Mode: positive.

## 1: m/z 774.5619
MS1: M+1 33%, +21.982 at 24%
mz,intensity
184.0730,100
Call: C42H81NO9P+; most likely C42H80NO9P as [M+H]+. No structure assigned. Class: Glycerophospholipids. (p = 0.81). tR 12.7 min. Energy setting: 27.5.

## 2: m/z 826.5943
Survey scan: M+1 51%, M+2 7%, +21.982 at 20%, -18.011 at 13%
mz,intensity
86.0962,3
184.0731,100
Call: Likely the lipid PC 38:4;O (C46H84NO9P, [M+H]+). (p = 0.79). tR 12.7 min. Energy setting: 27.5.

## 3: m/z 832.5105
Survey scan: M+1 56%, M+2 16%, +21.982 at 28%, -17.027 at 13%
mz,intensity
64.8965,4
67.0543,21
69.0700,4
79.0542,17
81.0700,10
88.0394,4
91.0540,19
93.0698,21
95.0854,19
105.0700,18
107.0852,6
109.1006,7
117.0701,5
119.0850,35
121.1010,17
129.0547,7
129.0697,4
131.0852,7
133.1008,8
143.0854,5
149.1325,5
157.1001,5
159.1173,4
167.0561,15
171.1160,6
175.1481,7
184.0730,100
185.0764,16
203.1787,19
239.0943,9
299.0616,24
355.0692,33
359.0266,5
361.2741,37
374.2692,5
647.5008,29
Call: A weak lead: PS 40:8, C46H74NO10P, [M+H]+. (p = 0.58). tR 12.9 min. Energy setting: 27.5.
Peak assignments: m/z 67.0543 C5H7+; m/z 69.0700 C5H9+; m/z 79.0542 C6H7+; m/z 81.0700 C6H9+; m/z 88.0394 C3H6NO2+; m/z 91.0540 C7H7+; m/z 93.0698 C7H9+; m/z 95.0854 C7H11+; m/z 105.0700 C8H9+; m/z 107.0852 C8H11+; m/z 109.1006 C8H13+; m/z 117.0701 C9H9+; m/z 119.0850 C9H11+; m/z 121.1010 C9H13+; m/z 129.0547 C6H9O3+; m/z 129.0697 C10H9+; m/z 131.0852 C10H11+; m/z 133.1008 C10H13+; m/z 143.0854 C11H11+; m/z 149.1325 C11H17+; m/z 157.1001 C12H13+; m/z 159.1173 C12H15+; m/z 171.1160 C13H15+; m/z 175.1481 C13H19+; m/z 203.1787 C15H23+; m/z 355.0692 C18H13NO7+•; m/z 361.2741 C23H37O3+; m/z 374.2692 C23H36NO3+

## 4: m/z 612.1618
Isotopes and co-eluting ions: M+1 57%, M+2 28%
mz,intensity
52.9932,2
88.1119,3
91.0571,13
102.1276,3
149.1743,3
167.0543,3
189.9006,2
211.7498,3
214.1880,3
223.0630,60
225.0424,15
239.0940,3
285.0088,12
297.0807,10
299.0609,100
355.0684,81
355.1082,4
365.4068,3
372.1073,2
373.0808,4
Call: Reads as siloxane background ion. (p = 0.95). tR 12.9 min. Energy setting: 27.5.

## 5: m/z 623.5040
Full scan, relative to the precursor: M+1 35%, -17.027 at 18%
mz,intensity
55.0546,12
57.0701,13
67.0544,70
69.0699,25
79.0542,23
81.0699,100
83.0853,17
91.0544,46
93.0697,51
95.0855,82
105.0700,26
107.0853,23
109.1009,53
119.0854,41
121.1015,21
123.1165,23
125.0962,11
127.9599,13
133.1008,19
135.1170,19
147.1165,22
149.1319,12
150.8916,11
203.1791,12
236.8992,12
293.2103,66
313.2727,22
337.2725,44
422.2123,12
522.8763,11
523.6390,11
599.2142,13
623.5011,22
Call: Best ion formula, uncertain: C41H67O4+. tR 12.9 min. Energy setting: 27.5.
Peak assignments: m/z 55.0546 C4H7+; m/z 57.0701 C4H9+; m/z 67.0544 C5H7+; m/z 69.0699 C5H9+; m/z 79.0542 C6H7+; m/z 81.0699 C6H9+; m/z 83.0853 C6H11+; m/z 91.0544 C7H7+; m/z 93.0697 C7H9+; m/z 95.0855 C7H11+; m/z 105.0700 C8H9+; m/z 107.0853 C8H11+; m/z 109.1009 C8H13+; m/z 119.0854 C9H11+; m/z 121.1015 C9H13+; m/z 123.1165 C9H15+; m/z 125.0962 C8H13O+; m/z 133.1008 C10H13+; m/z 135.1170 C10H15+; m/z 147.1165 C11H15+; m/z 149.1319 C11H17+; m/z 203.1791 C15H23+; m/z 293.2103 C18H29O3+; m/z 313.2727 C19H37O3+; m/z 337.2725 C21H37O3+; m/z 623.5011 precursor

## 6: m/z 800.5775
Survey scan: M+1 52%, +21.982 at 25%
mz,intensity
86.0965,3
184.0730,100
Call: Likely the lipid PC 36:3;O (C44H82NO9P, [M+H]+). (p = 0.72). tR 12.7 min. Energy setting: 27.5.

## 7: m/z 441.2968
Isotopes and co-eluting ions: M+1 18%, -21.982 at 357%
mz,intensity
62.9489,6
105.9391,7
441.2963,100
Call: Ion formula C26H42NaO4+; adduct and structure open. This ion alone may not settle the call. tR 12.8 min. Energy setting: 27.5.

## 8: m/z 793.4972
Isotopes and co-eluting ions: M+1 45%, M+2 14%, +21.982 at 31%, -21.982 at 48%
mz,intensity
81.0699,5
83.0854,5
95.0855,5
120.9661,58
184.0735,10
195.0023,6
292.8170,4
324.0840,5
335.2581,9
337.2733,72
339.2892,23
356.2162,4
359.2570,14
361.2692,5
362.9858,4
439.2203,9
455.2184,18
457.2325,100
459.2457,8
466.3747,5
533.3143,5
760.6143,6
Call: C42H75NaO10P+; most likely C42H75O10P as [M+Na]+. No structure assigned. (p = 0.71). tR 12.7 min. Energy setting: 27.5.
Peak assignments: m/z 81.0699 C6H9+; m/z 83.0854 C6H11+; m/z 95.0855 C7H11+; m/z 195.0023 C3H9NaO6P+; m/z 335.2581 C21H35O3+; m/z 337.2733 C21H37O3+; m/z 339.2892 C21H39O3+; m/z 359.2570 C23H35O3+; m/z 439.2203 C21H37NaO6P+; m/z 455.2184 C23H36O7P+; m/z 457.2325 C21H39NaO7P+; m/z 459.2457 C21H41NaO7P+

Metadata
Acquired on: Thermo Q Exactive Orbitrap
Run type: pooled QC
Method: positive mode
Run details: genotype: CHCHD10 S55L Het; material: Heart; treatment: Control Diet
Project: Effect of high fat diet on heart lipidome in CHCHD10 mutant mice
